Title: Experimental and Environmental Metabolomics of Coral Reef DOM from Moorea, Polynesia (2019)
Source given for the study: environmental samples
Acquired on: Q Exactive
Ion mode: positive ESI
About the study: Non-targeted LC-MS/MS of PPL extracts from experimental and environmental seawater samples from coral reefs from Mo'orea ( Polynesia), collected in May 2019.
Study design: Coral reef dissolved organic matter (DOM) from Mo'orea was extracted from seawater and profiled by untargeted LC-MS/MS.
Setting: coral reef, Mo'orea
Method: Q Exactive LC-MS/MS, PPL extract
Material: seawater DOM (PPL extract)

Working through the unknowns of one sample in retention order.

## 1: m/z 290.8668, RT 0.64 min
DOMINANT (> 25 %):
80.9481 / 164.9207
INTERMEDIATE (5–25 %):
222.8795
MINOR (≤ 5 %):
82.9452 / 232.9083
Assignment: Likely inorganic or metal-containing ion.

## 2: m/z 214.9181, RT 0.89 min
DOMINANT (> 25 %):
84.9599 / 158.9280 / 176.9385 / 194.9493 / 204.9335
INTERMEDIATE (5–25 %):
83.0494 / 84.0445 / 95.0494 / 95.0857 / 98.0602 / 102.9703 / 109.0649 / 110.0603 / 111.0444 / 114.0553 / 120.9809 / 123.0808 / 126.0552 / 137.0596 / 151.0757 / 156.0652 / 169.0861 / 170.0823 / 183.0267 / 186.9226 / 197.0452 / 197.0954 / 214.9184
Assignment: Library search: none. No formula scored well. Precursor loses CO to 186.9226.

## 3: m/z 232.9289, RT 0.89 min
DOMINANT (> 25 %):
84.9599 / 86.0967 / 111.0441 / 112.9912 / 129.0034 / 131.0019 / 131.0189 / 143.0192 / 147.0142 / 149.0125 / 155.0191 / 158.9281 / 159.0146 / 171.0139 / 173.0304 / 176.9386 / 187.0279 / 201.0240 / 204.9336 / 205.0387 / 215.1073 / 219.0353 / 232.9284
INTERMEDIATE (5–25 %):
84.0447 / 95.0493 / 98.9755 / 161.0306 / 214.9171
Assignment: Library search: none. No formula scored well. Precursor loses CO to 204.9336, C2H2O3 to 158.9281.

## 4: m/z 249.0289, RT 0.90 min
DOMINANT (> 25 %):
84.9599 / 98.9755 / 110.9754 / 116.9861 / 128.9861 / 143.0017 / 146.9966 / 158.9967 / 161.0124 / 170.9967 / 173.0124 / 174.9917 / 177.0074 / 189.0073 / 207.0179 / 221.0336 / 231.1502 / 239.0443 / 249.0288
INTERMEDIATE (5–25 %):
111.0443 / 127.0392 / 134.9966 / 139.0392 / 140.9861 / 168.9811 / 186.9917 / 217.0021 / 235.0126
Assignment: Probably not a sample metabolite as such: calcium adduct ion, CaC7H13O7+.

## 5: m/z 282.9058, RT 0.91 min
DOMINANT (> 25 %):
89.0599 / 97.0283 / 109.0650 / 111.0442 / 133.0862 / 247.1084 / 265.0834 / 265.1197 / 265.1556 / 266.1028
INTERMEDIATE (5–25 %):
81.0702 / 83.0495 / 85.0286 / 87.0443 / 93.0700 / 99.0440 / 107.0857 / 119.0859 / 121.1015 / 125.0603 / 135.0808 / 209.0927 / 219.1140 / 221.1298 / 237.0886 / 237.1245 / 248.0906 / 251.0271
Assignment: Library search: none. No formula scored well. Fragments with one fitting formula: 81.0702 C6H9+.

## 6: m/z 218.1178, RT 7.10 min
DOMINANT (> 25 %):
190.0864 [C11H12NO2+] / 218.1179 [C13H16NO2+ (precursor)]
INTERMEDIATE (5–25 %):
144.0445 [C9H6NO+] / 147.0806 [C10H11O+] / 162.0551 [C9H8NO2+]
MINOR (≤ 5 %):
76.0396 [C2H6NO2+] / 86.0966 / 119.0493 [C8H7O+] / 146.1177 / 147.0443 [C9H7O2+] / 172.1225 / 188.0707
Assignment: Ion C13H16NO2+, likely [M+H]+ of C13H15NO2; structure open.
Candidates for C13H15NO2 [M+H]+, with the chance of each: 0.22 2,4-diethoxyquinoline, CCOc1cc(OCC)c2ccccc2n1 | 0.78 other

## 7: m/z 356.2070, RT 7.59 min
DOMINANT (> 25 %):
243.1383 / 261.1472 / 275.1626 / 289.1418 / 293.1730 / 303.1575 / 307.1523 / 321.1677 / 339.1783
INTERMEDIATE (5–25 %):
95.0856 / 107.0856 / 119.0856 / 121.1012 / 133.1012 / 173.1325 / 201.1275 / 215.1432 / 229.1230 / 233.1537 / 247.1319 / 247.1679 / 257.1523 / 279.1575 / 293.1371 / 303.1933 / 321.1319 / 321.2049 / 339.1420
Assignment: Composition C18H30NO6+; not identified further. This scan alone may not settle the call.

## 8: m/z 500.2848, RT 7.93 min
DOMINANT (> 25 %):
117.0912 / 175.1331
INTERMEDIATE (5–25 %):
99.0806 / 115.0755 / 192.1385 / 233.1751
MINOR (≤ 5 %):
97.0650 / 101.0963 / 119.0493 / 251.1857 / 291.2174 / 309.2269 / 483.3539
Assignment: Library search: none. Formula candidates: C25H42NO9+ (score 0.39, explains 91%). Fragments with one fitting formula: 117.0912 C6H13O2+, 115.0755 C6H11O2+, 99.0806 C6H11O+.

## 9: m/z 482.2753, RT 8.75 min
DOMINANT (> 25 %):
81.0701 [C6H9+] / 83.0494 [C5H7O+] / 93.0700 [C7H9+] / 95.0493 [C6H7O+] / 95.0857 [C7H11+] / 99.0443 [C5H7O2+] / 105.0701 [C8H9+] / 107.0857 [C8H11+] / 109.0650 [C7H9O+] / 109.1013 [C8H13+] / 119.0857 [C9H11+] / 121.1013 [C9H13+] / 123.0806 [C8H11O+] / 133.1013 [C10H13+] / 135.0806 [C9H11O+] / 145.1013 [C11H13+] / 147.1171 [C11H15+] / 149.0961 [C10H13O+] / 157.1015 [C12H13+] / 159.1171 [C12H15+] / 161.0965 [C11H13O+] / 171.1168 [C13H15+] / 187.1119 [C13H15O+] / 369.2085 / 401.2384 / 415.2162 / 429.2277 [C25H33O6+] / 447.2469
Assignment: Ion C25H40NO8+, likely [M+NH4]+ of C25H36O8; structure open.
Candidates for C25H36O8 [M+NH4]+, with the chance of each: 0.09 fumigatonoid B, CC1C2C(=O)OC(C)(C2O)C23OOCC45CCC(=O)OC(C)(C)C4CCC(C)C5(CC12C)O3 | 0.05 fumigatonoid C, CC1C2C(=O)OC(C)(OC34OCC56CCC(=O)OC(C)(C)C5CCC(C)C6(CC13C)O4)C2O | 0.86 other

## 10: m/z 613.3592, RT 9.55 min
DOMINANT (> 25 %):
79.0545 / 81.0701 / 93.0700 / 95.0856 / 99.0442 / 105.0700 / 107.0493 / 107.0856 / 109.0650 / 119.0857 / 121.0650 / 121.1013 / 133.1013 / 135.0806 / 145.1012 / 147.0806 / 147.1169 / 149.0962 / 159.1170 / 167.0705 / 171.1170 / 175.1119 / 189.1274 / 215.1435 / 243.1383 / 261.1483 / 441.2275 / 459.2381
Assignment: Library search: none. Formula candidates: C32H53O11+ (score 0.77, explains 95%). Assuming C32H53O11+: fragment formulas: 261.1483 C16H21O3+, 243.1383 C16H19O2+, 215.1435 C15H19O+, 189.1274 C13H17O+, 175.1119 C12H15O+, 171.1170 C13H15+, 167.0705 C9H11O3+, 159.1170 C12H15+, 149.0962 C10H13O+, 147.1169 C11H15+, 147.0806 C10H11O+, 145.1012 C11H13+, 135.0806 C9H11O+, 133.1013 C10H13+, 121.1013 C9H13+, 121.0650 C8H9O+, 119.0857 C9H11+, 109.0650 C7H9O+, 107.0856 C8H11+, 107.0493 C7H7O+, 105.0700 C8H9+, 99.0442 C5H7O2+, 95.0856 C7H11+, 93.0700 C7H9+, 81.0701 C6H9+, 79.0545 C6H7+.
